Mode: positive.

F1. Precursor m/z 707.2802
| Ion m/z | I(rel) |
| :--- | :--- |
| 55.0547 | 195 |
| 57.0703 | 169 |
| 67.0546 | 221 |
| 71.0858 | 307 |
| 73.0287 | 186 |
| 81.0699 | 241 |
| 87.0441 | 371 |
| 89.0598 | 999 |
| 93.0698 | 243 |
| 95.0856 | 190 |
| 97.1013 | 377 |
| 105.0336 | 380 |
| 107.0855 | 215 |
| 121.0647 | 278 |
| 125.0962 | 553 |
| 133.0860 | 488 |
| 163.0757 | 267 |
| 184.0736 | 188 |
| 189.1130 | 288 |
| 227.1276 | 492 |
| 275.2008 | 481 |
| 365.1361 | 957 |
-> Tentative composition C40H44NaO10+. This ion alone may not settle the call. Eluted at 6.4 min.
Assigned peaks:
  55.0547: C4H7+
  57.0703: C4H9+
  67.0546: C5H7+
  71.0858: C5H11+
  73.0287: C3H5O2+
  81.0699: C6H9+
  87.0441: C4H7O2+
  93.0698: C7H9+
  95.0856: C7H11+
  97.1013: C7H13+
  105.0336: C7H5O+
  107.0855: C8H11+
  121.0647: C8H9O+
  163.0757: C10H11O2+
  184.0736: C9H12O4+•
  189.1130: C9H17O4+
  227.1276: C12H19O4+
  275.2008: C18H27O2+
  365.1361: C20H22NaO5+

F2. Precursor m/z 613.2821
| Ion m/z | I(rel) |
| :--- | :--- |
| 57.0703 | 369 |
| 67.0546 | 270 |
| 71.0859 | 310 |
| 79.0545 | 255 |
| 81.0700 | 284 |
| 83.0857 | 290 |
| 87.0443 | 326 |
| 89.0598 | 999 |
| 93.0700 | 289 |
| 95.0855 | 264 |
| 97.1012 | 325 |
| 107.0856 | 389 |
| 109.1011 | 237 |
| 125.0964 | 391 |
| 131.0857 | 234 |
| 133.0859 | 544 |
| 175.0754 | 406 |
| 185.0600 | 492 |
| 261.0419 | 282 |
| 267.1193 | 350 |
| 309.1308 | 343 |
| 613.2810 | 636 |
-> Tentative composition C26H49N2O10S2+. This spectrum alone may not be enough to confirm it. Eluted at 6.4 min.
Assigned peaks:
  57.0703: C4H9+
  67.0546: C5H7+
  71.0859: C5H11+
  79.0545: C6H7+
  81.0700: C6H9+
  83.0857: C6H11+
  87.0443: C4H7O2+
  89.0598: C4H9O2+
  93.0700: C7H9+
  95.0855: C7H11+
  97.1012: C7H13+
  107.0856: C8H11+
  109.1011: C8H13+
  131.0857: C10H11+
  133.0859: C6H13O3+
  175.0754: C11H11O2+
  613.2810: C26H49N2O10S2+ precursor

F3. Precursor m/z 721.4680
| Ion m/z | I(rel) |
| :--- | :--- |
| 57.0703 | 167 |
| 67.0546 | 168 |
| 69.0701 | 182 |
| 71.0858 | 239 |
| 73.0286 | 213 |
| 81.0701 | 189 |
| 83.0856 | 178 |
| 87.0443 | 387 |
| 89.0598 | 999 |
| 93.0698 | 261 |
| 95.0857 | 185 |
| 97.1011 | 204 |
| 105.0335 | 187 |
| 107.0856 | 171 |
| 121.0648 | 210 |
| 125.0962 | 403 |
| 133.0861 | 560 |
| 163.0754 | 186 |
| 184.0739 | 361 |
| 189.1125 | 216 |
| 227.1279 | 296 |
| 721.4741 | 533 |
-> Small ions: 133.0861 C6H13O3+, 121.0648 C8H9O+, 107.0856 C8H11+, 97.1011 C7H13+, 95.0857 C7H11+, 93.0698 C7H9+, 89.0598 C4H9O2+, 87.0443 C4H7O2+, 83.0856 C6H11+, 81.0701 C6H9+, 73.0286 C3H5O2+, 71.0858 C5H11+, 69.0701 C5H9+, 67.0546 C5H7+, 57.0703 C4H9+. Possible markers: 133.0861 (polyethylene glycol unit), 89.0598 (polyethylene glycol unit). Eluted at 6.4 min.

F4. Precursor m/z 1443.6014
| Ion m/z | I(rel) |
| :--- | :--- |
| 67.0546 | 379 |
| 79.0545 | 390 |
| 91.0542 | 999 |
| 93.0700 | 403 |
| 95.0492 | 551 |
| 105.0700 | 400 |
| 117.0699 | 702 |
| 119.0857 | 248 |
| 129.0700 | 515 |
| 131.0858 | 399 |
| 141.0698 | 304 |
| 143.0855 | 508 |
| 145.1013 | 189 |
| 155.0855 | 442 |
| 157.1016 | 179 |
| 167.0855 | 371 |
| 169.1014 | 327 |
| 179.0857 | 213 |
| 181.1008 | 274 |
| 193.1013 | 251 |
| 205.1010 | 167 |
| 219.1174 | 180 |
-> Small ions: 169.1014 C13H13+, 157.1016 C12H13+, 155.0855 C12H11+, 145.1013 C11H13+, 143.0855 C11H11+, 141.0698 C11H9+, 131.0858 C10H11+, 129.0700 C10H9+, 119.0857 C9H11+, 117.0699 C9H9+, 105.0700 C8H9+, 95.0492 C6H7O+, 93.0700 C7H9+, 91.0542 C7H7+, 79.0545 C6H7+, 67.0546 C5H7+. Possible markers: 91.0542 (benzyl or tropylium). Eluted at 6.3 min.

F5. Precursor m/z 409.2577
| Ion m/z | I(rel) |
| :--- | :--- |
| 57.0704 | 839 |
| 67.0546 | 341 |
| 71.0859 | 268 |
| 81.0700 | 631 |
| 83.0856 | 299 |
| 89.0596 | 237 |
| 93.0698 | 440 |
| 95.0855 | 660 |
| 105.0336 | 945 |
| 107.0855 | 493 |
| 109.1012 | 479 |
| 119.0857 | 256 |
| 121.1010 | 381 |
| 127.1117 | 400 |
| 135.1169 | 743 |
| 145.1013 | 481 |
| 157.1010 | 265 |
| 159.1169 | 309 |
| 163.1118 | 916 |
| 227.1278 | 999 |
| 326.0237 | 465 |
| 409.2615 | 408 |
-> Ranked ion formulas (unconfirmed): C23H37O6+, score 0.77. If C23H37O6+: assigned ions: 227.1278 C12H19O4+, 163.1118 C11H15O+, 159.1169 C12H15+, 157.1010 C12H13+, 145.1013 C11H13+, 135.1169 C10H15+, 127.1117 C8H15O+, 121.1010 C9H13+, 119.0857 C9H11+, 109.1012 C8H13+, 107.0855 C8H11+, 105.0336 C7H5O+, 95.0855 C7H11+, 93.0698 C7H9+, 83.0856 C6H11+, 81.0700 C6H9+, 71.0859 C5H11+, 67.0546 C5H7+, 57.0704 C4H9+. Eluted at 6.4 min.

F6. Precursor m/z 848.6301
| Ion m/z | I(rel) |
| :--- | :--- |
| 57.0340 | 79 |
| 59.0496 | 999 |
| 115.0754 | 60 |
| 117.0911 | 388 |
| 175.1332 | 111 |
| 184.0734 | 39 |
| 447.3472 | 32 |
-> Likely CC(O)COC(C)COC(C)COC(C)COC(C)COC(C)COC(C)COC(C)COC(C)COC(C)COC(C)COC(C)COC(C)COC(C)CO (C42H86O15, [M+NH4]+). Likely class: Organooxygen compounds. Eluted at 6.4 min.
Candidates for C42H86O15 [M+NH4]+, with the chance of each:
  CC(O)COC(C)COC(C)COC(C)COC(C)COC(C)COC(C)COC(C)COC(C)COC(C)COC(C)COC(C)COC(C)COC(C)CO 78%
  something else 22%
Assigned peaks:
  57.0340: C3H5O+
  59.0496: C3H7O+
  115.0754: C6H11O2+
  117.0911: C6H13O2+
  175.1332: C9H19O3+

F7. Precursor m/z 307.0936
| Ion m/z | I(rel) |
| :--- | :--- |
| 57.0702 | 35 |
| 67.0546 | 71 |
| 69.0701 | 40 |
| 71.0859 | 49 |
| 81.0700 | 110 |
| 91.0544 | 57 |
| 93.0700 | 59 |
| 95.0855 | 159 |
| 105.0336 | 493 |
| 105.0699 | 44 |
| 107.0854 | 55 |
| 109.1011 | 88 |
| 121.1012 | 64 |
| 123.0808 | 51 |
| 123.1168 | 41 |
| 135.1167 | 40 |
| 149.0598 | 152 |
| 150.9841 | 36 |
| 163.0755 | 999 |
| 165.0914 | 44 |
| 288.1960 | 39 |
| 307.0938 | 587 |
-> C17H16NaO4+; most likely C17H16O4 as [M+Na]+. No structure assigned. Eluted at 6.3 min.
Candidates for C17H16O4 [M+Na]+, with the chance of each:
  CC(COC(=O)c1ccccc1)OC(=O)c1ccccc1 47%
  3-benzoyloxypropyl benzoate, O=C(OCCCOC(=O)c1ccccc1)c1ccccc1 14%
  something else 39%
Assigned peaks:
  67.0546: C5H7+
  69.0701: C5H9+
  71.0859: C5H11+
  81.0700: C6H9+
  91.0544: C7H7+
  93.0700: C7H9+
  95.0855: C7H11+
  105.0336: C7H5O+
  105.0699: C8H9+
  107.0854: C8H11+
  121.1012: C9H13+
  149.0598: C9H9O2+
  163.0755: C10H11O2+
  165.0914: C10H13O2+
  307.0938: C17H16NaO4+ precursor

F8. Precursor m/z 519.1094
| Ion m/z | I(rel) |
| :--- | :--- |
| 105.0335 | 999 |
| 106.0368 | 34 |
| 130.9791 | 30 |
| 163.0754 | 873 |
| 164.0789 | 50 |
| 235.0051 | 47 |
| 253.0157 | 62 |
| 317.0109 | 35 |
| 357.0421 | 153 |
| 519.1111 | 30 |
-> Ranked ion formulas (unconfirmed): C20H27N2O10S2+, score 0.32. Eluted at 6.4 min.

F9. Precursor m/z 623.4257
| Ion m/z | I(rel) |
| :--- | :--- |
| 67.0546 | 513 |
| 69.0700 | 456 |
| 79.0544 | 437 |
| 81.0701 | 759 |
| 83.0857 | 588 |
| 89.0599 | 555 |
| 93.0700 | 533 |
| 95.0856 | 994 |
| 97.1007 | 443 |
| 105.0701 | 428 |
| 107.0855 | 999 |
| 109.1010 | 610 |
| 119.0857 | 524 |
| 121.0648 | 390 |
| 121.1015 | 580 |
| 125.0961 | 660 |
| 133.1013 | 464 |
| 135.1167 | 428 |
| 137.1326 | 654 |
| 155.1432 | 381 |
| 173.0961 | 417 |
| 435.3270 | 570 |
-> Small ions: 155.1432 C10H19O+, 137.1326 C10H17+, 135.1167 C10H15+, 133.1013 C10H13+, 121.1015 C9H13+, 121.0648 C8H9O+, 119.0857 C9H11+, 109.1010 C8H13+, 107.0855 C8H11+, 105.0701 C8H9+, 97.1007 C7H13+, 95.0856 C7H11+, 93.0700 C7H9+, 89.0599 C4H9O2+, 83.0857 C6H11+, 81.0701 C6H9+, 79.0544 C6H7+, 69.0700 C5H9+, 67.0546 C5H7+. Possible markers: 89.0599 (polyethylene glycol unit). Ranked ion formulas (unconfirmed): C34H59N2O8+, score 0.36. Eluted at 6.4 min.

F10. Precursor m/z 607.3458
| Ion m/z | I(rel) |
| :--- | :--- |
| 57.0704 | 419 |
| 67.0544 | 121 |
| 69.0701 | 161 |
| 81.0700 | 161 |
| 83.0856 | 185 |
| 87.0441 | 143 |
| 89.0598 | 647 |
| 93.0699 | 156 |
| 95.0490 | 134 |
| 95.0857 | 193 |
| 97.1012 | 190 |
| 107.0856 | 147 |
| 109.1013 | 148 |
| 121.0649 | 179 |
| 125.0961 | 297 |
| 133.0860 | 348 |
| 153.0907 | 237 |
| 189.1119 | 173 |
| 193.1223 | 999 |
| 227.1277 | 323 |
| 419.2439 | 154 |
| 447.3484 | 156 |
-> Tentative composition C29H47N6O8+. This spectrum alone may not be enough to confirm it. Eluted at 6.3 min.
Assigned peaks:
  57.0704: C4H9+
  67.0544: C5H7+
  69.0701: C5H9+
  81.0700: C6H9+
  83.0856: C6H11+
  87.0441: C4H7O2+
  93.0699: C7H9+
  95.0490: C6H7O+
  95.0857: C7H11+
  97.1012: C7H13+
  107.0856: C8H11+
  109.1013: C8H13+
  121.0649: C8H9O+
  153.0907: C9H13O2+
  189.1119: C9H17O4+
  193.1223: C12H17O2+
  227.1277: C12H19O4+
  419.2439: C24H35O6+

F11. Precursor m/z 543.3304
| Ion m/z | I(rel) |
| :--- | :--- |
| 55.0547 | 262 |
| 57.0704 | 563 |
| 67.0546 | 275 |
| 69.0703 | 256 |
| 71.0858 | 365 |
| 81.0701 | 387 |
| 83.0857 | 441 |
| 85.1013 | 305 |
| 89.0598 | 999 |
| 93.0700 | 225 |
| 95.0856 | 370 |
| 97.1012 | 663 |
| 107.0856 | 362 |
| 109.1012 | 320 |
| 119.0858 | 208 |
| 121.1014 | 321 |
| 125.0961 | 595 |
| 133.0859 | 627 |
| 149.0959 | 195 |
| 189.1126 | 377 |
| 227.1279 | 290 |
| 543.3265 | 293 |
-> Ranked ion formulas (unconfirmed): C32H47O7+, score 0.81. The first would be C32H46O7 as [M+H]+. If C32H47O7+: peaks explained: 227.1279 C12H19O4+, 189.1126 C9H17O4+, 149.0959 C10H13O+, 121.1014 C9H13+, 119.0858 C9H11+, 109.1012 C8H13+, 107.0856 C8H11+, 97.1012 C7H13+, 95.0856 C7H11+, 93.0700 C7H9+, 85.1013 C6H13+, 83.0857 C6H11+, 81.0701 C6H9+, 71.0858 C5H11+, 69.0703 C5H9+, 67.0546 C5H7+, 57.0704 C4H9+, 55.0547 C4H7+. Eluted at 6.3 min.

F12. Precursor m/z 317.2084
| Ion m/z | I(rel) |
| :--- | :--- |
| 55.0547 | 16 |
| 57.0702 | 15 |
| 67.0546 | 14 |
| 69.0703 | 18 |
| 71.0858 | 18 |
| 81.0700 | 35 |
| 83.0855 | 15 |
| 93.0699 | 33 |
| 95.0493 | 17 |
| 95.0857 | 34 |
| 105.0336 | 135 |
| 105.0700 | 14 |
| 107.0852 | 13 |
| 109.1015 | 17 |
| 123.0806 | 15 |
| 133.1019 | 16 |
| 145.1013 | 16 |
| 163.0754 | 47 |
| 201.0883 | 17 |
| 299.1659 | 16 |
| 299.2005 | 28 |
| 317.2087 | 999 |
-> Tentative composition C18H30NaO3+. Eluted at 6.3 min.
Assigned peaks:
  55.0547: C4H7+
  57.0702: C4H9+
  67.0546: C5H7+
  69.0703: C5H9+
  71.0858: C5H11+
  81.0700: C6H9+
  83.0855: C6H11+
  93.0699: C7H9+
  95.0493: C6H7O+
  95.0857: C7H11+
  105.0336: C7H5O+
  105.0700: C8H9+
  107.0852: C8H11+
  109.1015: C8H13+
  133.1019: C10H13+
  145.1013: C11H13+
  163.0754: C10H11O2+
  201.0883: C11H14NaO2+
  317.2087: C18H30NaO3+ precursor

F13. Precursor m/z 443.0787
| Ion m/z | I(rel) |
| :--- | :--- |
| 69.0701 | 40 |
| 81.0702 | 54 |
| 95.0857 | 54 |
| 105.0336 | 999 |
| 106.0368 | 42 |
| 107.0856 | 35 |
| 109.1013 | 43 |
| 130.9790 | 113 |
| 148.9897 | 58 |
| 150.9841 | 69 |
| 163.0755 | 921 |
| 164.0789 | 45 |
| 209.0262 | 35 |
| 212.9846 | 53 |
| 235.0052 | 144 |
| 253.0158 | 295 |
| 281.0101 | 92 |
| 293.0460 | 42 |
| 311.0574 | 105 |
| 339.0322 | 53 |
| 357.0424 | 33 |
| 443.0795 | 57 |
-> Small ions: 95.0857 C7H11+, 81.0702 C6H9+. Eluted at 6.4 min.

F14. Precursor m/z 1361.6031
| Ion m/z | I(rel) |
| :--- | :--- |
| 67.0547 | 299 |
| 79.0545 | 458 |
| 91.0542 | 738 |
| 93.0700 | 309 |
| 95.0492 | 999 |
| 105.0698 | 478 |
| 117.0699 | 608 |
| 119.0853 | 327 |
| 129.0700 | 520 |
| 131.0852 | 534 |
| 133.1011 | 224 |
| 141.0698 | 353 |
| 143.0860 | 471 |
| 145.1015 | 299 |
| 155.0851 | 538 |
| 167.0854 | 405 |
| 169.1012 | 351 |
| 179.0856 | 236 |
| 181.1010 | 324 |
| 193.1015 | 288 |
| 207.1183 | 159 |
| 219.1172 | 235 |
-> Small ions: 169.1012 C13H13+, 155.0851 C12H11+, 145.1015 C11H13+, 143.0860 C11H11+, 141.0698 C11H9+, 133.1011 C10H13+, 131.0852 C10H11+, 129.0700 C10H9+, 119.0853 C9H11+, 117.0699 C9H9+, 105.0698 C8H9+, 95.0492 C6H7O+, 93.0700 C7H9+, 91.0542 C7H7+, 79.0545 C6H7+, 67.0547 C5H7+. Possible markers: 91.0542 (benzyl or tropylium). Eluted at 6.3 min.

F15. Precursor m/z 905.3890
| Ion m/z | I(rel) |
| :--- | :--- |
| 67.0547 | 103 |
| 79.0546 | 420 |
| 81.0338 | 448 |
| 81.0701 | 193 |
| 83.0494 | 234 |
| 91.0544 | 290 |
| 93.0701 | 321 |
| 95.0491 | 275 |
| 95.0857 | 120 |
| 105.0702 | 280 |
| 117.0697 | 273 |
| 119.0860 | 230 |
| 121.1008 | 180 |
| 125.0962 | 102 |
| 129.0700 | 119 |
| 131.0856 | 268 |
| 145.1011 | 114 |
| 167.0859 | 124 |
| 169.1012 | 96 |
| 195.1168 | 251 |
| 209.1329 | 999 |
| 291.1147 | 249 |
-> Small ions: 169.1012 C13H13+, 145.1011 C11H13+, 131.0856 C10H11+, 129.0700 C10H9+, 121.1008 C9H13+, 119.0860 C9H11+, 117.0697 C9H9+, 105.0702 C8H9+, 95.0857 C7H11+, 93.0701 C7H9+, 91.0544 C7H7+, 83.0494 C5H7O+, 81.0701 C6H9+, 81.0338 C5H5O+, 79.0546 C6H7+, 67.0547 C5H7+. Possible markers: 91.0544 (benzyl or tropylium). Eluted at 6.3 min.

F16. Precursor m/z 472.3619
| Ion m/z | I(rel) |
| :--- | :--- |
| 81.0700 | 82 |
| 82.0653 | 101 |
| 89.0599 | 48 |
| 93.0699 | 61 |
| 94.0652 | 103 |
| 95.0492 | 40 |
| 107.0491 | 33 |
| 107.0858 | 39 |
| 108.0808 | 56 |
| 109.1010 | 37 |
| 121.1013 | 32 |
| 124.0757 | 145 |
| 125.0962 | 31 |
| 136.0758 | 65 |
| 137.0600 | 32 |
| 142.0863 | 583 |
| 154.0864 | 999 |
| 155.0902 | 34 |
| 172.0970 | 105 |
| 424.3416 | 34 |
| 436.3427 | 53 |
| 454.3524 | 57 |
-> Tentatively the lipid Cer 26:2;O5 (C26H49NO6, [M+H]+). Eluted at 6.4 min.
Assigned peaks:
  81.0700: C6H9+
  82.0653: C5H8N+
  93.0699: C7H9+
  94.0652: C6H8N+
  108.0808: C7H10N+
  124.0757: C7H10NO+
  136.0758: C8H10NO+
  142.0863: C7H12NO2+
  154.0864: C8H12NO2+
  172.0970: C8H14NO3+
  436.3427: C26H46NO4+ (2 H2O lost)
  454.3524: C26H48NO5+ (H2O lost)

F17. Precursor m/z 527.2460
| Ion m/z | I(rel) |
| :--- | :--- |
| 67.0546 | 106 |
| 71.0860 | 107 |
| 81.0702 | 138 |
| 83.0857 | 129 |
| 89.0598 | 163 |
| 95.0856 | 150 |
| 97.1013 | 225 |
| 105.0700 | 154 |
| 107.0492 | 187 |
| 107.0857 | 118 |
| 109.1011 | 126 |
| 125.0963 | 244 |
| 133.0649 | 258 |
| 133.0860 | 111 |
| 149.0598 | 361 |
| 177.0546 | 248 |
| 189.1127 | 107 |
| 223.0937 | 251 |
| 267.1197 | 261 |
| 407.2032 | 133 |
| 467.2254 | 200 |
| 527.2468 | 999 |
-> Neutral losses: C2H4O2 to 467.2254. Small ions: 133.0860 C6H13O3+, 109.1011 C8H13+, 107.0857 C8H11+, 107.0492 C7H7O+, 105.0700 C8H9+, 97.1013 C7H13+, 95.0856 C7H11+, 89.0598 C4H9O2+, 83.0857 C6H11+, 81.0702 C6H9+, 71.0860 C5H11+, 67.0546 C5H7+. Possible markers: 133.0860 (polyethylene glycol unit), 89.0598 (polyethylene glycol unit). Ranked ion formulas (unconfirmed): C24H40NaO11+, score 0.31. Eluted at 6.3 min.

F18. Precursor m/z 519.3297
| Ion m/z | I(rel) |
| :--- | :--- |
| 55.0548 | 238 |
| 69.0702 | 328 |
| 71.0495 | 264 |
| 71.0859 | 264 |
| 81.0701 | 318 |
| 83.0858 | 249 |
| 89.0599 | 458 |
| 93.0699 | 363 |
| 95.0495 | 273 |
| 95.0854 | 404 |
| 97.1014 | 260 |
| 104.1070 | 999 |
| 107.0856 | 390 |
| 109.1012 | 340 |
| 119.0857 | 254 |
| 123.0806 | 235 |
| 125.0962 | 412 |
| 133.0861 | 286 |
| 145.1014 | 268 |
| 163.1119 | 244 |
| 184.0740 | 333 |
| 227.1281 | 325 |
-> Small ions: 163.1119 C11H15O+, 145.1014 C11H13+, 133.0861 C6H13O3+, 119.0857 C9H11+, 109.1012 C8H13+, 107.0856 C8H11+, 104.1070 C5H14NO+, 97.1014 C7H13+, 95.0854 C7H11+, 95.0495 C6H7O+, 93.0699 C7H9+, 89.0599 C4H9O2+, 83.0858 C6H11+, 81.0701 C6H9+, 71.0859 C5H11+, 71.0495 C4H7O+, 69.0702 C5H9+, 55.0548 C4H7+. Possible markers: 133.0861 (polyethylene glycol unit), 104.1070 (choline), 89.0599 (polyethylene glycol unit). Eluted at 6.3 min.

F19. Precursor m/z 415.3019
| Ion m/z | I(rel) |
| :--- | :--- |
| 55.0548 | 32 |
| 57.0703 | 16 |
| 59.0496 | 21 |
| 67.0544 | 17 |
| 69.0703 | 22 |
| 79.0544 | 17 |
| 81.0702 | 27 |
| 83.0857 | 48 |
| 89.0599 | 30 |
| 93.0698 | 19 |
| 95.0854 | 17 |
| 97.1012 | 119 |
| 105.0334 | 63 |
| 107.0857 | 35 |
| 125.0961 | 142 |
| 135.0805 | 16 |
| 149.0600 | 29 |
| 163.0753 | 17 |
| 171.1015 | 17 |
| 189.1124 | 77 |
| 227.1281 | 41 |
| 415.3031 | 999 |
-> Small ions: 135.0805 C9H11O+, 107.0857 C8H11+, 97.1012 C7H13+, 95.0854 C7H11+, 93.0698 C7H9+, 89.0599 C4H9O2+, 83.0857 C6H11+, 81.0702 C6H9+, 79.0544 C6H7+, 69.0703 C5H9+, 67.0544 C5H7+, 59.0496 C3H7O+, 57.0703 C4H9+, 55.0548 C4H7+. Possible markers: 89.0599 (polyethylene glycol unit). Eluted at 6.4 min.

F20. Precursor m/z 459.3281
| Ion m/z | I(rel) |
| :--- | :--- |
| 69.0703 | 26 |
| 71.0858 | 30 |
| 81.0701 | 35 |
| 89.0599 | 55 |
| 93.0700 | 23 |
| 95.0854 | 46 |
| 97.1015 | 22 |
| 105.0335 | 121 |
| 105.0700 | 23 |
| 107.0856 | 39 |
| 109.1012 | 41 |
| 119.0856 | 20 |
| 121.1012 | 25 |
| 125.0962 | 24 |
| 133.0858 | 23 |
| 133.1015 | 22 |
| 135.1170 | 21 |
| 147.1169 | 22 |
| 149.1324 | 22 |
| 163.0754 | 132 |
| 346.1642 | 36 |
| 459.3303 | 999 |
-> C23H48NaO7+; most likely C23H48O7 as [M+Na]+. No structure assigned. Likely class: Organooxygen compounds. This ion alone may not settle the call. Eluted at 6.4 min.
Assigned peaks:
  69.0703: C5H9+
  71.0858: C5H11+
  81.0701: C6H9+
  89.0599: C4H9O2+
  93.0700: C7H9+
  95.0854: C7H11+
  97.1015: C7H13+
  105.0335: C7H5O+
  105.0700: C8H9+
  107.0856: C8H11+
  109.1012: C8H13+
  119.0856: C9H11+
  121.1012: C9H13+
  133.0858: C6H13O3+
  133.1015: C10H13+
  135.1170: C10H15+
  147.1169: C11H15+
  149.1324: C11H17+
  163.0754: C10H11O2+
  459.3303: C23H48NaO7+ precursor

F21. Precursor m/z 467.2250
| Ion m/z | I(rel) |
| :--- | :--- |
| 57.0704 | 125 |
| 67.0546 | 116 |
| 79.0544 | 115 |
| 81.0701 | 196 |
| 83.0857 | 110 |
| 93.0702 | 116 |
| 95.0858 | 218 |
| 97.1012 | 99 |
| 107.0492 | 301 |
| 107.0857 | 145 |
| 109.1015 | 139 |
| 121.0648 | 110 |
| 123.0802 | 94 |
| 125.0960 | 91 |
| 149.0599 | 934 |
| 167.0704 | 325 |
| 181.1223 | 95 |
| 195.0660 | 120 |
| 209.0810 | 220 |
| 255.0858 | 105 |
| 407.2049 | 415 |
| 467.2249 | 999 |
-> Neutral losses: C2H4O2 to 407.2049. Small ions: 121.0648 C8H9O+, 109.1015 C8H13+, 107.0857 C8H11+, 107.0492 C7H7O+, 97.1012 C7H13+, 95.0858 C7H11+, 93.0702 C7H9+, 83.0857 C6H11+, 81.0701 C6H9+, 79.0544 C6H7+, 67.0546 C5H7+, 57.0704 C4H9+. Ranked ion formulas (unconfirmed): C24H35O9+, score 0.24. Eluted at 6.4 min.

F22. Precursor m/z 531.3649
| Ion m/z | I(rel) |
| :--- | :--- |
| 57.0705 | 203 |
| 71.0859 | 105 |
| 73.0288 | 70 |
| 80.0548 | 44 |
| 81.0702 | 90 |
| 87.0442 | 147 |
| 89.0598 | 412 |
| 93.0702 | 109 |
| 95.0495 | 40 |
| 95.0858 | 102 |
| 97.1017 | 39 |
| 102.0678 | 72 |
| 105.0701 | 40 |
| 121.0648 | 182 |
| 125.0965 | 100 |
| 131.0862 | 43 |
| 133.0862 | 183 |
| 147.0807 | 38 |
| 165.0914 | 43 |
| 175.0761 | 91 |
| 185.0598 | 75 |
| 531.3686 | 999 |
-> Tentative composition C30H52NaO6+. Eluted at 6.3 min.
Assigned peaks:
  57.0705: C4H9+
  71.0859: C5H11+
  73.0288: C3H5O2+
  81.0702: C6H9+
  87.0442: C4H7O2+
  93.0702: C7H9+
  95.0495: C6H7O+
  95.0858: C7H11+
  97.1017: C7H13+
  105.0701: C8H9+
  121.0648: C8H9O+
  131.0862: C10H11+
  147.0807: C10H11O+
  165.0914: C10H13O2+
  175.0761: C11H11O2+
  185.0598: C12H9O2+
  531.3686: C30H52NaO6+ precursor

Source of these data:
Acquired on: Q Exactive
Run type: blank
Method: C18 RP-UHPLC Q Exactive positive
Study: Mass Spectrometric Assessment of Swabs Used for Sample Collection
Keywords: Swab, metabolomics, GNPS, feces
